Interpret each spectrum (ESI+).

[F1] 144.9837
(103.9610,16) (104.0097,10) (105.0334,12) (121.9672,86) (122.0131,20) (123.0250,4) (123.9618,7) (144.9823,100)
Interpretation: Ion formula probably C5H2N2NaS+. This scan alone may not settle the call. Observed at 3.6 min.

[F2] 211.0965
(105.0357,31) (106.0371,3) (149.0590,100) [C9H9O2+ (C2H6O2 lost)] (150.0238,8) (150.0546,8) (162.0062,6) (170.1013,5) (170.9296,2) (193.1521,4)
Interpretation: Likely 2-(2-Hydroxyethoxy)ethyl benzoate, O=C(OCCOCCO)c1ccccc1 (C11H14O4, [M+H]+). Likely class: Benzene and substituted derivatives. This scan alone may not settle the call. Confidence 0.77. Observed at 3.7 min.
Structure candidates for C11H14O4 [M+H]+, most likely first: 2-(2-Hydroxyethoxy)ethyl benzoate, O=C(OCCOCCO)c1ccccc1 77%; other 23%

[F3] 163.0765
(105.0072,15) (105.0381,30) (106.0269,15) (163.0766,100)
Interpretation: Ion formula probably C10H11O2+. This scan alone may not settle the call. Observed at 3.7 min.

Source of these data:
Instrument: maXis
Sample: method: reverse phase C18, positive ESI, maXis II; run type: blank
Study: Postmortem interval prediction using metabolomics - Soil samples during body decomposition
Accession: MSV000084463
